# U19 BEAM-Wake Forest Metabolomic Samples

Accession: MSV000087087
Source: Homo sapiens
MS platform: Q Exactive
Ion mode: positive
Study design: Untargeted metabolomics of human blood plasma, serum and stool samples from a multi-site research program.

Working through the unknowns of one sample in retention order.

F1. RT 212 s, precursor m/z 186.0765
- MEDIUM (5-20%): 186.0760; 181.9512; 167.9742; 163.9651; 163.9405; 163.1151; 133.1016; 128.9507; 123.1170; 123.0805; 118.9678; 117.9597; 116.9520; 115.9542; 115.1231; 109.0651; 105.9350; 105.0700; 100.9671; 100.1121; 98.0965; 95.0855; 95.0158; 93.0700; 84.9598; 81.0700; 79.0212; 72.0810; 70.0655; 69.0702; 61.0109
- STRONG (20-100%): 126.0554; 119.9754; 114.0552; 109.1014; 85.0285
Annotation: Tentative composition C8H12NO4+. The call may need more than this one scan. (p = 0.57).
Peak assignments: 69.0702 C5H9+; 70.0655 C4H8N+; 72.0810 C4H10N+; 81.0700 C6H9+; 85.0285 C4H5O2+; 93.0700 C7H9+ (loss of CH3NO4); 95.0855 C7H11+ (loss of CHNO4); 98.0965 C6H12N+ (loss of C2O4); 109.0651 C7H9O+ (loss of CH3NO3); 114.0552 C5H8NO2+ (loss of C3H4O2); 126.0554 C6H8NO2+ (loss of C2H4O2); 186.0760 precursor

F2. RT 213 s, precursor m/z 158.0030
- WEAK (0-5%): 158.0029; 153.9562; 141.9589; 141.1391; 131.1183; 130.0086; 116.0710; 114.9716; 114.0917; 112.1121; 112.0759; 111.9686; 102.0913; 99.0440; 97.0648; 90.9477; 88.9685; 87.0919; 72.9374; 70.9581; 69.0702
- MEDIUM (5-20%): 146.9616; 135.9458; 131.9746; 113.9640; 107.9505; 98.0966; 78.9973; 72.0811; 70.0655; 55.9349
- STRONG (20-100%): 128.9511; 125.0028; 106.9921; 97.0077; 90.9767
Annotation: No formula scored well. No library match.

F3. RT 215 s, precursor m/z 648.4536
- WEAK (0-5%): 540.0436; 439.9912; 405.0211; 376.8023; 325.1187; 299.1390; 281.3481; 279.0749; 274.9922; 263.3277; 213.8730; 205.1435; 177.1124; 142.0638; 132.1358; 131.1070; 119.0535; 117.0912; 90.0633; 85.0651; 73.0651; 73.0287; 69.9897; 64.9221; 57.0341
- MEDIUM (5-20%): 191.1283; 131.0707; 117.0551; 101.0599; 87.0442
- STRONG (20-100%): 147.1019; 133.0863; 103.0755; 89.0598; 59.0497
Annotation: Likely formula C30H62O13 ([M+NH4]+, ion C30H66NO13+). Class: Organooxygen compounds. (p = 0.85).
Peak assignments: 59.0497 C3H7O+; 73.0287 C3H5O2+; 87.0442 C4H7O2+; 89.0598 C4H9O2+; 101.0599 C5H9O2+; 103.0755 C5H11O2+; 117.0551 C5H9O3+; 131.0707 C6H11O3+; 133.0863 C6H13O3+; 147.1019 C7H15O3+; 177.1124 C8H17O4+; 191.1283 C9H19O4+

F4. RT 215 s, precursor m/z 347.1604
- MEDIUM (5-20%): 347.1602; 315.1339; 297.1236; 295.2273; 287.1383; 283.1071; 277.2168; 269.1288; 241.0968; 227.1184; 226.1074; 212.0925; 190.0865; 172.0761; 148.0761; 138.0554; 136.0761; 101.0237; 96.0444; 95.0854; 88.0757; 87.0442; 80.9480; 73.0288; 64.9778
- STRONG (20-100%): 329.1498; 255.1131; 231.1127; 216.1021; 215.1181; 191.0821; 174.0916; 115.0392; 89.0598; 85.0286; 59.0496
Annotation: Likely formula C18H22N2O5 ([M+H]+, ion C18H23N2O5+). A better scan would help confirm this. (p = 0.71).
Peak assignments: 59.0496 C3H7O+; 73.0288 C3H5O2+; 85.0286 C4H5O2+; 87.0442 C4H7O2+; 88.0757 C4H10NO+; 95.0854 C7H11+; 96.0444 C5H6NO+; 101.0237 C4H5O3+; 115.0392 C5H7O3+; 136.0761 C8H10NO+; 138.0554 C7H8NO2+; 148.0761 C9H10NO+; 172.0761 C11H10NO+; 174.0916 C11H12NO+; 190.0865 C11H12NO2+; 191.0821 C10H11N2O2+; 212.0925 C10H14NO4+; 215.1181 C13H15N2O+; 216.1021 C13H14NO2+; 226.1074 C11H16NO4+; 227.1184 C14H15N2O+; 231.1127 C13H15N2O2+; 241.0968 C14H13N2O2+; 255.1131 C15H15N2O2+ (loss of C3H8O3); 269.1288 C16H17N2O2+ (loss of C2H6O3); 297.1236 C17H17N2O3+ (loss of CH6O2); 315.1339 C17H19N2O4+ (loss of CH4O); 329.1498 C18H21N2O4+ (loss of H2O); 347.1602 precursor

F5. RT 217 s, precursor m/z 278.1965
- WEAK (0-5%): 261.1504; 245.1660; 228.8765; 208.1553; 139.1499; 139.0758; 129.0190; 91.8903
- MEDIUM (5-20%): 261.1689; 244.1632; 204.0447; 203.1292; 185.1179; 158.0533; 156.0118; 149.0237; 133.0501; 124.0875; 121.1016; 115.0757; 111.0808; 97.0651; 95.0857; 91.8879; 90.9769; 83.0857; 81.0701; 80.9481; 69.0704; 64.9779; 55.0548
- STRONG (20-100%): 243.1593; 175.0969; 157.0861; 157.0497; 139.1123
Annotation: Tentative composition C13H28NO5+. Another ion of the same compound would help confirm this. (p = 0.79).
Peak assignments: 55.0548 C4H7+; 69.0704 C5H9+; 81.0701 C6H9+; 83.0857 C6H11+; 95.0857 C7H11+; 97.0651 C6H9O+; 111.0808 C7H11O+; 115.0757 C6H11O2+; 121.1016 C9H13+; 133.0501 C5H9O4+; 139.0758 C8H11O2+; 139.1123 C9H15O+; 175.0969 C8H15O4+; 185.1179 C10H17O3+ (loss of C3H11NO2); 208.1553 C9H22NO4+ (loss of C4H6O); 243.1593 C13H23O4+ (loss of H2O + NH3)

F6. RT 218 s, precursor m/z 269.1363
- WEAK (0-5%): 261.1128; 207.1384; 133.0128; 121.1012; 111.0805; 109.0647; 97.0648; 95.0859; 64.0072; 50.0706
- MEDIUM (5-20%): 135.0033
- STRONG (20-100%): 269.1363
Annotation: Composition C12H22NaO5+; not identified further. Another ion of the same compound would help confirm this.

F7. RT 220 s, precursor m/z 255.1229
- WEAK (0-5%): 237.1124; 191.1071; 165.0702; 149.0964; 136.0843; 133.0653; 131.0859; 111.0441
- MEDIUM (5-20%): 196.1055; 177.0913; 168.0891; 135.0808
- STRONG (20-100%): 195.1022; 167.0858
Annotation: Composition C13H19O5+; not identified further.

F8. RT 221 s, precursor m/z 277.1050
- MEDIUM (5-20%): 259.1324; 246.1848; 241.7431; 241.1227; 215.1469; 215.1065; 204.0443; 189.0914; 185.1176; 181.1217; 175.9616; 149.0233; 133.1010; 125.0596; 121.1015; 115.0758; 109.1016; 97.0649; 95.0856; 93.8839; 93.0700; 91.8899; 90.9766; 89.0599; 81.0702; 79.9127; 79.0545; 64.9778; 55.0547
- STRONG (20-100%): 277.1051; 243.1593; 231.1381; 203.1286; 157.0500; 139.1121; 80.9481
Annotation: Composition C13H18NaO5+; not identified further. Another ion of the same compound would help confirm this. Some main peaks are unassigned, so the spectrum may be mixed.
